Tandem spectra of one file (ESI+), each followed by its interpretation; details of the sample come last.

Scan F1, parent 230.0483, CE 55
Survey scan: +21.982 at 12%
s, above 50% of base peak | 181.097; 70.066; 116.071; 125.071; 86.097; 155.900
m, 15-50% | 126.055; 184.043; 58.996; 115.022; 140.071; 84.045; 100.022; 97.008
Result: Ion formula probably C9H12NO4S+. The call may need more than this one scan. tR 117 s.

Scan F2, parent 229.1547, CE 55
s, above 50% of base peak | 181.097 [C9H13N2O2+ (C2H8O lost)]; 70.066 [C4H8N+ (C7H13NO3 lost)]; 116.071 [C5H10NO2+ (C6H11NO lost)]; 125.071 [C6H9N2O+ (C5H12O2 lost)]; 86.097 [C5H12N+ (C6H9NO3 lost)]
m, 15-50% | 141.102 [C7H13N2O+ (C4H8O2 lost)]; 126.055 [C6H8NO2+ (C5H13NO lost)]; 155.900; 113.108 [C6H13N2+ (C5H8O3 lost)]; 184.043; 85.040 [C3H5N2O+ (C8H16O2 lost)]; 153.102 [C8H13N2O+ (C3H8O2 lost)]; 84.045 [C4H6NO+ (C7H15NO2 lost)]; 58.996
Result: Ion formula probably C11H21N2O3+. Likely class: Carboxylic acids and derivatives. Confidence 0.77. The spectrum may be mixed. tR 119 s.
Possible structures for C11H20N2O3 [M+H]+ (probability): Leucylproline, CC(C)CC(N)C(=O)N1CCCC1C(=O)O 0.19; H-Ile-Pro-OH, CCC(C)C(N)C(=O)N1CCCC1C(=O)O 0.06; not listed 0.75

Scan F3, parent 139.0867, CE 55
s, above 50% of base peak | 121.076 [C7H9N2+ (H2O lost)]
m, 15-50% | 109.076 [C6H9N2+ (CH2O lost)]; 139.087 [C7H11N2O+ precursor]; 116.966
w, below 15% | 108.069 [C6H8N2+•]; 111.056 [C5H7N2O+ (C2H4 lost)]; 96.069; 80.946; 115.971; 74.097; 98.898; 69.034 [C4H5O+ (C3H6N2 lost)]; 56.966; 95.050 [C6H7O+ (CH4N2 lost)]
Result: Ion C7H11N2O+, likely [M+H]+ of C7H10N2O; structure open. Confidence 0.88. The spectrum may be mixed. tR 120 s.
Possible structures for C7H10N2O [M+H]+ (probability): 2-(3-methylpyrazin-2-yl)ethanol, Cc1nccnc1CCO 0.23; 2-(6-methylpyrazin-2-yl)ethanol, Cc1cncc(CCO)n1 0.21; 2-(5-methylpyrazin-2-yl)ethanol, Cc1cnc(CCO)cn1 0.05; 3-(2-methyl-1H-imidazol-5-yl)prop-2-en-1-ol, Cc1ncc(C=CCO)[nH]1 0.03; not listed 0.48

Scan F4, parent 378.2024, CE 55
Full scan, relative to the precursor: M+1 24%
s, above 50% of base peak | 136.076 [C8H10NO+]; 179.086 [C14H11+ (C5H17N3O5 lost)]
m, 15-50% | 72.081 [C4H10N+]; 70.066 [C4H8N+]; 116.071 [C5H10NO2+]; 178.078 [C14H10+•]; 110.072 [C5H8N3+]
w, below 15% | 172.085; 119.050 [C8H7O+]; 189.223; 148.159; 65.898
Result: Tentatively Tyr-Val-Pro, CC(C)C(NC(=O)C(N)Cc1ccc(O)cc1)C(=O)N1CCCC1C(=O)O or a related isomer (C19H27N3O5, [M+H]+). Likely class: Carboxylic acids and derivatives. Confidence 0.52. tR 123 s.
Possible structures for C19H27N3O5 [M+H]+ (probability): Tyr-Val-Pro, CC(C)C(NC(=O)C(N)Cc1ccc(O)cc1)C(=O)N1CCCC1C(=O)O 0.37; Val-Tyr-Pro, CC(C)C(N)C(=O)NC(Cc1ccc(O)cc1)C(=O)N1CCCC1C(=O)O 0.08; not listed 0.55

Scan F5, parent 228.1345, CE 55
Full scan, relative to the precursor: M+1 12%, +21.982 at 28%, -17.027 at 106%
s, above 50% of base peak | 141.102 [C7H13N2O+ (C3H5NO2 lost)]; 86.097 [C5H12N+ (C5H6N2O3 lost)]; 181.097 [C9H13N2O2+ (CH5NO lost)]; 113.108 [C6H13N2+ (C4H5NO3 lost)]; 125.071 [C6H9N2O+ (C4H9NO2 lost)]; 85.040 [C3H5N2O+ (C7H13NO2 lost)]
m, 15-50% | 70.066 [C4H8N+ (C6H10N2O3 lost)]; 116.071 [C5H10NO2+ (C5H8N2O lost)]; 113.035 [C4H5N2O2+ (C6H13NO lost)]; 114.055 [C5H8NO2+ (C5H10N2O lost)]; 169.098 [C8H13N2O2+ (C2H5NO lost)]; 84.045 [C4H6NO+ (C6H12N2O2 lost)]; 86.061 [C4H8NO+ (C6H10N2O2 lost)]; 72.081 [C4H10N+ (C6H8N2O3 lost)]
Result: Ion formula probably C10H18N3O3+. Likely class: Carboxylic acids and derivatives. Confidence 0.76. tR 124 s.

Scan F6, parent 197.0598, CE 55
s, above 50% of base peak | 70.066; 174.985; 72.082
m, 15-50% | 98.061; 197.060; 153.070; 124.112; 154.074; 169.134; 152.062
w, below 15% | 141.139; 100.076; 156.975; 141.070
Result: Mass differences fit CO2 to 153.070. Low-mass fragments fit 141.070 C11H9+, 100.076 C5H10NO+, 72.082 C4H10N+, 70.066 C4H8N+. Possible markers: 70.066 (proline immonium). The spectrum may be mixed. tR 124 s.

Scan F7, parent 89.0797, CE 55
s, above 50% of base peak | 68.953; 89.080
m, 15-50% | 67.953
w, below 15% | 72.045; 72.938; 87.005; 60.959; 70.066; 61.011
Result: Unknown. The spectrum may be mixed. tR 125 s.

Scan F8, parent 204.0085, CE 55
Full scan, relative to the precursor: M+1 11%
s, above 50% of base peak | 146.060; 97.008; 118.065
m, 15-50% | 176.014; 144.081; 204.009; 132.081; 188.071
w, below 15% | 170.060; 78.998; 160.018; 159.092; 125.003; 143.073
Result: Mass differences fit CO to 176.014, CO2 to 160.018. tR 125 s.

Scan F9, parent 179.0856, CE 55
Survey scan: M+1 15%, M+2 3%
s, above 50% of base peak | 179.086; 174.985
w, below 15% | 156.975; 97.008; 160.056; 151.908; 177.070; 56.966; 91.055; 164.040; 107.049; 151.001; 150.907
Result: The ion is C14H11+. May be an in-source fragment. tR 130 s.

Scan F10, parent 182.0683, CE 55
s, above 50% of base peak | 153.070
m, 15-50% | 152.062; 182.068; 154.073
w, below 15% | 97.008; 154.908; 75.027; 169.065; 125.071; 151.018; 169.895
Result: [M+H]+ of C13H8O; best candidate, uncertain: Fluorenone, O=C1c2ccccc2-c2ccccc21. The selected precursor is its M+1 isotope peak. Confidence 0.63. tR 130 s.

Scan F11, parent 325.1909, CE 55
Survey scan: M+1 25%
s, above 50% of base peak | 179.086 [C14H11+ (C6H14N2O2 lost)]
m, 15-50% | 178.078 [C14H10+•]
w, below 15% | 204.987; 86.097 [C5H12N+]; 248.977; 180.089; 67.915; 304.874; 97.864; 263.803; 216.210; 308.933; 160.997; 123.912
Result: Ion formula probably C20H25N2O2+. The call may need more than this one scan. Confidence 0.78. tR 131 s.

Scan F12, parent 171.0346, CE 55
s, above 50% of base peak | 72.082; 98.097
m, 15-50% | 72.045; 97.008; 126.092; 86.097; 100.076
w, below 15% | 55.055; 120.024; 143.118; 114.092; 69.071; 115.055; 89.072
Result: Not annotated. The spectrum may be mixed. tR 131 s.

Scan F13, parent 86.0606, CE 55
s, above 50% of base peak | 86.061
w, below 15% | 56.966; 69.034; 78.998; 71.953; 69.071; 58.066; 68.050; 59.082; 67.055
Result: Ion C4H8NO+, likely [M+H]+ of C4H7NO; structure open. tR 132 s.

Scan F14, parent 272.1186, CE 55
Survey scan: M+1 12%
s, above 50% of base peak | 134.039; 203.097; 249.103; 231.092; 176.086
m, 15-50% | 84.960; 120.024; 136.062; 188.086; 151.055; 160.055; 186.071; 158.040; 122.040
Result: Low-mass fragments fit 136.062 C5H6N5+. Possible markers: 136.062 (protonated adenine). tR 132 s.

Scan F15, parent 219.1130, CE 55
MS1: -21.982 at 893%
s, above 50% of base peak | 120.081 [C8H10N+ (C4H5NO2 lost)]
m, 15-50% | 155.900
w, below 15% | 146.097 [C10H12N+ (C2H3NO2 lost)]; 195.959; 146.060 [C9H8NO+ (C3H7NO lost)]; 213.969; 91.055 [C7H7+ (C5H8N2O2 lost)]; 140.992; 97.008; 131.061 [C8H7N2+ (C4H8O2 lost)]; 174.025; 170.977; 128.058; 56.966
Result: Ion C12H15N2O2+, likely [M+H]+ of C12H14N2O2; structure open. Confidence 0.82. tR 133 s.
Possible structures for C12H14N2O2 [M+H]+ (probability): Cyclo(L-Phe-Ala), CC1NC(=O)C(Cc2ccccc2)NC1=O 0.34; not listed 0.66

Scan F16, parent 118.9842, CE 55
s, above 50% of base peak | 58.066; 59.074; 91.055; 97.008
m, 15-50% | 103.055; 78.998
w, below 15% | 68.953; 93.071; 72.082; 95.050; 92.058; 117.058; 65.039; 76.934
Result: Unknown. tR 134 s.

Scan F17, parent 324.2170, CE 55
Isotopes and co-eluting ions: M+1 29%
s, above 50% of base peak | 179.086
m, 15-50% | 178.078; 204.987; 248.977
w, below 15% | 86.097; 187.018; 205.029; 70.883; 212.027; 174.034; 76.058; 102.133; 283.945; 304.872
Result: Low-mass fragments fit 86.097 C5H12N+. Tentative formulas, best first: C18H30NO4+ (score 0.14, explains 23%). tR 134 s.

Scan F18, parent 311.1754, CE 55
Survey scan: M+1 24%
s, above 50% of base peak | 179.086 [C14H11+ (C5H12N2O2 lost)]
m, 15-50% | 178.078 [C14H10+•]
w, below 15% | 160.055; 72.082 [C4H10N+]; 180.089; 194.966; 163.039; 158.039; 284.956; 208.019; 304.878; 238.951; 289.134; 269.108
Result: [M+H]+ of C19H22N2O2; best candidate, uncertain: NCCCCNC(=O)OCC1c2ccccc2-c2ccccc21. Likely class: Fluorenes. Confidence 0.63. tR 135 s.
Possible structures for C19H22N2O2 [M+H]+ (probability): NCCCCNC(=O)OCC1c2ccccc2-c2ccccc21 0.63; not listed 0.37

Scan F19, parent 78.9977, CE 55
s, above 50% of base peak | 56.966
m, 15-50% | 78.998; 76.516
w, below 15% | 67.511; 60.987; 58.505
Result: Likely inorganic or metal-containing ion. Confidence 0.80. tR 135 s.

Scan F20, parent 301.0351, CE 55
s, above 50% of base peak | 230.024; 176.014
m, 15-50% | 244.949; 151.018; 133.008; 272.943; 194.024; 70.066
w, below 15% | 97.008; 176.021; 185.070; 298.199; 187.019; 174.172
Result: Low-mass fragments fit 70.066 C4H8N+. Possible markers: 70.066 (proline immonium). The spectrum may be mixed. tR 136 s.

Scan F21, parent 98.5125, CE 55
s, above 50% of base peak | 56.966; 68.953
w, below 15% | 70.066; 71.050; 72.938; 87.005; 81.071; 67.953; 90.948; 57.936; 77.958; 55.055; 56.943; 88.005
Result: Unknown. The spectrum may be mixed. tR 137 s.

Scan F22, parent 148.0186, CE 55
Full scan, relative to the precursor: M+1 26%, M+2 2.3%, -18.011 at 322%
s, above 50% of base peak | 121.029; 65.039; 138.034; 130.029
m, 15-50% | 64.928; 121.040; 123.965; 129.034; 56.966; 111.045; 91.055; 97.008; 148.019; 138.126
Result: No confident match or formula. tR 138 s.

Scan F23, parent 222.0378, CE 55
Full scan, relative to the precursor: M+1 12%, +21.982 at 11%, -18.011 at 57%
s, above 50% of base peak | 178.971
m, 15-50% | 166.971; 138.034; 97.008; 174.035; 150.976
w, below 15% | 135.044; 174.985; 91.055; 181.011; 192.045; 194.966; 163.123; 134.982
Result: Mass differences fit CH4S to 174.035. tR 138 s.

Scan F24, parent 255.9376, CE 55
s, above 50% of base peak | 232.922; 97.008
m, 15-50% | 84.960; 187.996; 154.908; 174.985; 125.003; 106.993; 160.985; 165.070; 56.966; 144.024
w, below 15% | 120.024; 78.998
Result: Not annotated. tR 139 s.

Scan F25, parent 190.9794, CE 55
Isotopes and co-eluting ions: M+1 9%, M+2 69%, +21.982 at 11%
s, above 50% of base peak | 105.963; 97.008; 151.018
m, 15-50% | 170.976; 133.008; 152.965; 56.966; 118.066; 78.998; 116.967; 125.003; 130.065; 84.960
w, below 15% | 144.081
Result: Likely inorganic or metal-containing ion. A better scan would help confirm this. Confidence 0.78. tR 140 s.

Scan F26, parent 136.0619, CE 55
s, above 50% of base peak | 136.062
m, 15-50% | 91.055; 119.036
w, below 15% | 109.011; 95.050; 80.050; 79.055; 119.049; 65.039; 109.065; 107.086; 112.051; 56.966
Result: Ion formula probably C5H6N5+. The call may need more than this one scan. The spectrum may be mixed. tR 140 s.

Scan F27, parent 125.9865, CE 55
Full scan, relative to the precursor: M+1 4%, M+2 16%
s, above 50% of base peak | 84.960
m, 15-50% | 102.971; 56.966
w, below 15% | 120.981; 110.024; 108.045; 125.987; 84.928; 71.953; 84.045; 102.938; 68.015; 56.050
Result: Probably not a sample metabolite as such: calcium adduct ion, CaC3H4NO2+. Confidence 0.65. tR 141 s.

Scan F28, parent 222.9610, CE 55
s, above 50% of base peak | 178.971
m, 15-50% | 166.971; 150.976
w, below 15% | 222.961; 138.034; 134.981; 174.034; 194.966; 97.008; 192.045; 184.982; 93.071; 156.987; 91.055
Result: Likely inorganic or metal-containing ion. Confidence 0.80. The spectrum may be mixed. tR 141 s.

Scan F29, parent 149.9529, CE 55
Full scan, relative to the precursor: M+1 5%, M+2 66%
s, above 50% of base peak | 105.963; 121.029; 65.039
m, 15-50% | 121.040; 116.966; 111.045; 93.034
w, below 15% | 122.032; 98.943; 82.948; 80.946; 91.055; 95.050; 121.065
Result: Mass differences fit CO2 to 105.963. tR 141 s.

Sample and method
Sample origin: Bacteroides thetaiotaomicron
Instrument: Thermo Q-Exactive HF
Study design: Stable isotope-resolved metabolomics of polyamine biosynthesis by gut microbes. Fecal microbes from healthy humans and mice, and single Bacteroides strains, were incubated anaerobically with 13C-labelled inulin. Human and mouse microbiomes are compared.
Material: microbial cells
Method: Fmoc-derivatization-LC-HRMS
Time: 24 h
Treatment: 13C-labelled inulin tracer
Strain: ATCC 29148
Dataset: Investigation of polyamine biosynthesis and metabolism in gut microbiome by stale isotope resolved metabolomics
